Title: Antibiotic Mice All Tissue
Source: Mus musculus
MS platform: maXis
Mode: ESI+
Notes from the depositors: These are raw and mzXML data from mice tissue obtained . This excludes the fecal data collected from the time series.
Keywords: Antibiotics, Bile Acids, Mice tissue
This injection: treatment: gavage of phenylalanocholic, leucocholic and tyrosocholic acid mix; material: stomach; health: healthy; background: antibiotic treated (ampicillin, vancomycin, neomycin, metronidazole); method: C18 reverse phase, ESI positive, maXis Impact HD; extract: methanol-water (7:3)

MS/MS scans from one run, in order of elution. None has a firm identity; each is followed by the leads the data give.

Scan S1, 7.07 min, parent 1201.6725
20-100%: 341.3085 [C21H41O3+], 342.3104, 583.3307. 5-20%: 317.0635, 584.3278, 601.3489. 0-5%: 155.0115, 335.0709, 341.2447, 343.3147, 422.2640, 452.3187, 480.3542, 565.3135, 566.3337, 585.3403, 597.3298, 602.3464.
Identity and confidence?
Ion formula probably C54H107O24P2+. This scan alone may not settle the call.

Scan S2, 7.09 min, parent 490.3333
20-100%: 318.3166 [C22H40N+ loss of C3H9O6P], 319.3215, 336.3285 [C22H42NO+ loss of C3H7O5P]. 5-20%: 98.9848 [H4O4P+], 155.0144, 184.0759 [C12H10NO+], 337.3311, 416.3003, 490.3386. 0-5%: 79.0531, 93.0620, 95.0858 [C7H11+], 104.1076, 105.0706 [C8H9+], 107.0882, 109.1012, 119.0847, 121.1050, 175.1455, 191.1837, 194.1890, 198.0515, 206.1869, 234.2209, 249.2418, 275.2755, 472.3211.
Identity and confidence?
Ion C25H49NO6P+, likely [M+H]+ of C25H48NO6P; structure open. Class: Glycerophospholipids.
Candidates for C25H48NO6P [M+H]+, with the chance of each: CCC=CCC=CCC=CCCCCCCCCCCNCCOP(=O)(O)OCC(O)CO (in silico): 6%; CCCCCCCCC=CCCCCCCCCC#COCC(O)COP(=O)(O)OCCN: 4%; not listed: 90%

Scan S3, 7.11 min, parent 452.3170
20-100%: 280.3018 [C19H38N+ loss of C3H9O6P], 281.3035, 298.3120 [C19H40NO+ loss of C3H7O5P]. 0-5%: 84.0789, 95.0876, 98.9834 [H4O4P+], 109.1030, 113.0020, 155.0123, 169.0249, 184.0730, 282.3082, 313.2754, 378.2791, 452.3112 [C22H47NO6P+ (precursor)].
Identity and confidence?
Ion C22H47NO6P+, likely [M+H]+ of C22H46NO6P; structure open. Class: Glycerophospholipids. This scan alone may not settle the call.
